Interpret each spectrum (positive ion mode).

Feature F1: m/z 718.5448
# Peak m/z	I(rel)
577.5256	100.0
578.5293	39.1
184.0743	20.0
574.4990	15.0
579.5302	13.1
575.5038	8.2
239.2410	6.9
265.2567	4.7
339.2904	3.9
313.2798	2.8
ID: Ion formula C39H77NO8P+; adduct and structure open. RT = 10.7 min

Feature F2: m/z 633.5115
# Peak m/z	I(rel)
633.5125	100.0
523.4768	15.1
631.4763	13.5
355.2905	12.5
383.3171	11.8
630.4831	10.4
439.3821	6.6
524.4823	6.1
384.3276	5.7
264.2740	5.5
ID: Tentative composition C37H70NaO6+. This scan alone may not settle the call. RT = 10.7 min

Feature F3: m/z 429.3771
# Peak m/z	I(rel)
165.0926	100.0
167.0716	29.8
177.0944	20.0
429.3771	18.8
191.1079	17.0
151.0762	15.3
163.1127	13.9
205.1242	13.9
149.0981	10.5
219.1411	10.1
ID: Tentative composition C29H49O2+. (p = 0.58). RT = 10.7 min.
Chance of each structure: 0.30 Cc1c(C)c2c(c(C)c1O)C=CC(C)(CCCC(C)CCCC(C)CCCC(C)C)O2 as [M+H]+; 0.07 Tocopherylquinone, CC1=C(C)C(=O)C(CCC(C)(O)CCCC(C)CCCC(C)CCCC(C)C)=C(C)C1=O as [M+H-H2O]+; 0.63 something else
Fragment ions: 429.3771 precursor; 205.1242 C13H17O2+; 191.1079 C12H15O2+; 165.0926 C10H13O2+; 163.1127 C11H15O+; 151.0762 C9H11O2+

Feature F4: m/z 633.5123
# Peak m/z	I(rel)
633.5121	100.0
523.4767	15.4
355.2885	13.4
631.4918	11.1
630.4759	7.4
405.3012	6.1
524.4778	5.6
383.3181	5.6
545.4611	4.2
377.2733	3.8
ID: C37H70NaO6+; most likely C37H70O6 as [M+Na]+. No structure assigned. RT = 10.7 min

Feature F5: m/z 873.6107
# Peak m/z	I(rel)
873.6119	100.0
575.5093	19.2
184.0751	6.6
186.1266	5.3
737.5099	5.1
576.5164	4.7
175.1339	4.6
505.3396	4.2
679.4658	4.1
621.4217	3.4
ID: A weak lead: PC 42:9, C50H82NO8P, [M+NH4]+. (p = 0.59). RT = 10.8 min.
Fragment ions: 873.6119 precursor; 186.1266 C13H16N+; 184.0751 C12H10NO+; 175.1339 C9H19O3+

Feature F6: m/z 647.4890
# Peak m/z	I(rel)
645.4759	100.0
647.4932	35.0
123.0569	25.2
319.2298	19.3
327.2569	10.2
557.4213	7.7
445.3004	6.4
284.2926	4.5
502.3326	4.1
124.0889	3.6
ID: Tentative composition C37H68NaO7+. This scan alone may not settle the call. RT = 10.9 min

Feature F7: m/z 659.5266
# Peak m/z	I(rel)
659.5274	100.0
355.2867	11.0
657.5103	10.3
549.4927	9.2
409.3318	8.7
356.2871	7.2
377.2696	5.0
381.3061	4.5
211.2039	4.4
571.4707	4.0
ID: Tentative composition C39H72NaO6+. RT = 10.9 min

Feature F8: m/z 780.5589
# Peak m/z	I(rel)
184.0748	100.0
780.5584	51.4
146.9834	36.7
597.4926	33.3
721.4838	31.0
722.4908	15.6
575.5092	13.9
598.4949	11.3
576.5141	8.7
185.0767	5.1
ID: A weak lead: PC 36:5, C44H78NO8P, [M+H]+. (p = 0.58). RT = 11.0 min.
Fragment ions: 780.5584 precursor; 721.4838 C41H70O8P+ (loss of C3H9N); 146.9834 C4H4O4P+

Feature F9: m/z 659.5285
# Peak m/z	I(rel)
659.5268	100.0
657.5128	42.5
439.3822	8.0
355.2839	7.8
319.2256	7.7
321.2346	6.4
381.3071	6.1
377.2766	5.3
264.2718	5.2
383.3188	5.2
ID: Tentative composition C39H72NaO6+. This scan alone may not settle the call. RT = 11.0 min

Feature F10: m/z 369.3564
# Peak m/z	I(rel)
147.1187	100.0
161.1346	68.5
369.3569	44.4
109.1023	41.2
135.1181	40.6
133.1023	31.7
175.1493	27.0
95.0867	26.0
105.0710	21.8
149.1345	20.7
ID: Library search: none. Formula: undetermined. By mass alone: 135.1181 C10H15+, 133.1023 C10H13+, 109.1023 C8H13+, 105.0710 C8H9+, 95.0867 C7H11+. RT = 11.0 min

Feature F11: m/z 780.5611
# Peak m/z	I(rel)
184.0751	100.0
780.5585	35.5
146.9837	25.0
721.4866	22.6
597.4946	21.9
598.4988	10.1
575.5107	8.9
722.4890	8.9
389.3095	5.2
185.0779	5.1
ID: Likely the lipid PC 36:5 (C44H78NO8P, [M+H]+). This scan alone may not settle the call. (p = 0.84). RT = 11.1 min.
Fragment ions: 721.4866 C41H70O8P+ (loss of C3H9N); 146.9837 C4H4O4P+

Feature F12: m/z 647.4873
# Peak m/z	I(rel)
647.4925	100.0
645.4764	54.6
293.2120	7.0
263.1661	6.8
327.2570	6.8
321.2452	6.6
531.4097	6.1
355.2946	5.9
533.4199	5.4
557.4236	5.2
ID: Tentative composition C37H68NaO7+. This scan alone may not settle the call. RT = 11.1 min

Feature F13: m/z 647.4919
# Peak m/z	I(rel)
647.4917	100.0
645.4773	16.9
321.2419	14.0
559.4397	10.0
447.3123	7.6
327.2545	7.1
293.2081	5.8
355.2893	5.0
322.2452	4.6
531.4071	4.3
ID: Tentative composition C37H68NaO7+. This scan alone may not settle the call. (p = 0.67). RT = 11.1 min.
Fragment ions: 647.4917 precursor; 559.4397 C35H59O5+ (loss of C2H9NaO2); 531.4071 C31H56NaO5+; 447.3123 C25H44NaO5+; 327.2545 C19H35O4+; 293.2081 C16H30NaO3+

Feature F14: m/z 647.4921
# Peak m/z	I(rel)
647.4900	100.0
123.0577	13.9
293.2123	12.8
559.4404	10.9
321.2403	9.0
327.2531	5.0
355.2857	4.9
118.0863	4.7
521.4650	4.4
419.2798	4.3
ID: Tentative composition C37H68NaO7+. This scan alone may not settle the call. (p = 0.55). RT = 11.2 min.
Fragment ions: 647.4900 precursor; 559.4404 C35H59O5+ (loss of C2H9NaO2); 419.2798 C23H40NaO5+; 355.2857 C21H39O4+; 293.2123 C18H29O3+

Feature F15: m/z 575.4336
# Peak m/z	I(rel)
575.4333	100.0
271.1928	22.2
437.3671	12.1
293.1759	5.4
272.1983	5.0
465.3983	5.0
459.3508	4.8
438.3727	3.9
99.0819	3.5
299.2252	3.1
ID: Tentative composition C33H60NaO6+. This scan alone may not settle the call. (p = 0.51). RT = 11.3 min.
Fragment ions: 575.4333 precursor; 465.3983 C29H53O4+; 293.1759 C17H25O4+; 271.1928 C15H27O4+

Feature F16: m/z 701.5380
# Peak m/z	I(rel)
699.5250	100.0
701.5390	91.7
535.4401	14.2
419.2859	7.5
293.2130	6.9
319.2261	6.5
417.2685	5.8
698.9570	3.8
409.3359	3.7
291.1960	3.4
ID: Tentative composition C41H74NaO7+. This scan alone may not settle the call. RT = 11.4 min

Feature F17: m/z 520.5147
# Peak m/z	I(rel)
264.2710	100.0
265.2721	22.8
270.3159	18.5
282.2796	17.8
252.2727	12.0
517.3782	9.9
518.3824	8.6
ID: A weak lead: Cer 34:1;O2, C34H67NO3, [M+H-H2O]+. (p = 0.70). RT = 11.4 min.
Fragment ions: 282.2796 C18H36NO+; 270.3159 C18H40N+; 264.2710 C18H34N+

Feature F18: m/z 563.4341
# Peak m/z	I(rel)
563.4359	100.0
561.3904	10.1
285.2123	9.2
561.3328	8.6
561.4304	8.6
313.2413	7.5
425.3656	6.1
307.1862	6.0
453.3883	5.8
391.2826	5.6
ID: Tentative composition C35H60KN2O+. This ion alone may not settle the call. RT = 11.5 min

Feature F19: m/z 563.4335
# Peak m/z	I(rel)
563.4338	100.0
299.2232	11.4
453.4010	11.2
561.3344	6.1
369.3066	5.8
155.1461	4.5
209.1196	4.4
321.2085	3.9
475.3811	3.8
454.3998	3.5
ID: Ion formula C32H60NaO6+; adduct and structure open. This scan alone may not settle the call. RT = 11.5 min

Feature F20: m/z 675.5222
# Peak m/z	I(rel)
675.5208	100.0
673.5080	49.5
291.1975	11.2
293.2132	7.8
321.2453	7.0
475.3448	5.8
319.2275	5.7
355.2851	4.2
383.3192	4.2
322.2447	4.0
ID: Tentative composition C39H72NaO7+. This scan alone may not settle the call. RT = 11.5 min

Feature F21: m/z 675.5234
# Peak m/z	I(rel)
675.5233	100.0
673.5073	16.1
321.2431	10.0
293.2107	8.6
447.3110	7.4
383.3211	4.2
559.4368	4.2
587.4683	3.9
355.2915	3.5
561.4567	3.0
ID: Ion formula C39H72NaO7+; adduct and structure open. Likely class: Glycerolipids. (p = 0.91). RT = 11.6 min.
Fragment ions: 675.5233 precursor; 561.4567 C35H61O5+; 559.4368 C33H60NaO5+; 447.3110 C25H44NaO5+

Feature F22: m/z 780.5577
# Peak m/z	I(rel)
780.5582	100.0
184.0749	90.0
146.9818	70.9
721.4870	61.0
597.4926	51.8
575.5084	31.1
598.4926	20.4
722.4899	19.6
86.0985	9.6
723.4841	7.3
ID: A weak lead: PC 36:5, C44H78NO8P, [M+H]+. (p = 0.58). RT = 11.6 min.
Fragment ions: 780.5582 precursor; 721.4870 C41H70O8P+ (loss of C3H9N); 598.4926 C35H69NO4P+

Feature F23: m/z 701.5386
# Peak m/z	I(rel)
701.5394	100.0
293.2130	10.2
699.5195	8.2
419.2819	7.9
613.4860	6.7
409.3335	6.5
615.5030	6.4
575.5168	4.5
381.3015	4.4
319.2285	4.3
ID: Tentative composition C41H74NaO7+. RT = 11.7 min.
Fragment ions: 701.5394 precursor; 615.5030 C39H67O5+ (loss of C2H7NaO2); 575.5168 C39H68NaO+; 419.2819 C25H39O5+; 409.3335 C25H45O4+; 381.3015 C23H41O4+; 319.2285 C20H31O3+; 293.2130 C18H29O3+

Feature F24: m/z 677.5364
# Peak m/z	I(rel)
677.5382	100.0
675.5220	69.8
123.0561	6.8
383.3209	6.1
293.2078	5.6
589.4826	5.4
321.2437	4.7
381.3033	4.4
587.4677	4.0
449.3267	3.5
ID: Tentative composition C39H74NaO7+. This scan alone may not settle the call. RT = 11.8 min

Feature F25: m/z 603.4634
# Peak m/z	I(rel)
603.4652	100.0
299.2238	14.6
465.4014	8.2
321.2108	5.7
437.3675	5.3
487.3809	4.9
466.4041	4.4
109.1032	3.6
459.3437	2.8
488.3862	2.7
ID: Tentative composition C35H64NaO6+. RT = 11.8 min.
Fragment ions: 603.4652 precursor; 459.3437 C27H48NaO4+; 299.2238 C17H31O4+

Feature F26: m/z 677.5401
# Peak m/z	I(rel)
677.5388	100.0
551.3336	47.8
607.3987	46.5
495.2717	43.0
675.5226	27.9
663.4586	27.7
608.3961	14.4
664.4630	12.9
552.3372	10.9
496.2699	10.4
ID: Tentative composition C39H74NaO7+. Much of the strong signal is not assigned to this ion. RT = 11.8 min

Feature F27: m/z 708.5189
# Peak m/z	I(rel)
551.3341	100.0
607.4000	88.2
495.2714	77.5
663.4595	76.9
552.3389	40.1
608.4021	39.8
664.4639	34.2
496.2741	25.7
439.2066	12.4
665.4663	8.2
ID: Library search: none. Tentative formulas, best first: C37H75NO9P+ (score 0.40, explains 84%). Losses from the precursor: C2H7N to 663.4595. RT = 11.8 min

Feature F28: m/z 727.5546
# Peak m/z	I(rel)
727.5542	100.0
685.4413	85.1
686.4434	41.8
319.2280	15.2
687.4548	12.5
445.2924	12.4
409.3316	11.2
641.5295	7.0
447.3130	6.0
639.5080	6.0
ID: Tentative composition C43H76NaO7+. This scan alone may not settle the call. RT = 11.9 min

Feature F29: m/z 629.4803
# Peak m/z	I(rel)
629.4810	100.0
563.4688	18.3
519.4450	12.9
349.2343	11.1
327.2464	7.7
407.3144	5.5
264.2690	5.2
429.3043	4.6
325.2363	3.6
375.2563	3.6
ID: Tentative composition C37H66NaO6+. RT = 11.9 min.
Fragment ions: 629.4810 precursor; 519.4450 C33H59O4+; 375.2563 C23H35O4+; 349.2343 C19H34NaO4+

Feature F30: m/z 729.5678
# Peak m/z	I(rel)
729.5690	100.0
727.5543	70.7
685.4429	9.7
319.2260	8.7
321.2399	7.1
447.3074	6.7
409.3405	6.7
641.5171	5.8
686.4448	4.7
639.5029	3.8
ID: Tentative composition C43H78NaO7+. This scan alone may not settle the call. RT = 11.9 min

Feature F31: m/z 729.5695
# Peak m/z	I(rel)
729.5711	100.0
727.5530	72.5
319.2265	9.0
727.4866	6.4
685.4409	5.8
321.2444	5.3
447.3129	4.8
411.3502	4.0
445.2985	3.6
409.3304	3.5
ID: Tentative composition C43H78NaO7+. This scan alone may not settle the call. RT = 12.0 min

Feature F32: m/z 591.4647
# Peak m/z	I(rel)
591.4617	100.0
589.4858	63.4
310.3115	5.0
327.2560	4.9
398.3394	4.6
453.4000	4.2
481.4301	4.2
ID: Tentative composition C34H64NaO6+. This scan alone may not settle the call. RT = 12.1 min

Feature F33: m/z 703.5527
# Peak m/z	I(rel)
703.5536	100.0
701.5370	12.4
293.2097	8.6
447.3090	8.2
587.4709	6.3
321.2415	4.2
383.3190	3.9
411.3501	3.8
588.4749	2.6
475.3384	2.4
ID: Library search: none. Tentative formulas, best first: C43H75O7+ (score 0.44, explains 100%). RT = 12.1 min

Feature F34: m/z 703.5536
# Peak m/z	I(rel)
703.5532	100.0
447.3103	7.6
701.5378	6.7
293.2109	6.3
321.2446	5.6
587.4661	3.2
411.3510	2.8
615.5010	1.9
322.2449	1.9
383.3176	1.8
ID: Tentative composition C41H76NaO7+. RT = 12.2 min.
Fragment ions: 703.5532 precursor; 587.4661 C35H64NaO5+; 447.3103 C25H44NaO5+; 383.3176 C23H43O4+; 321.2446 C20H33O3+

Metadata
Source given for the study: food metagenome
Mass spectrometer: maXis
Method: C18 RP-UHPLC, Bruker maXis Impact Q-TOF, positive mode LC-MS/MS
Material: food and beverage
Extract: ethanol
Study: Global Foodomics dataset 3500
MassIVE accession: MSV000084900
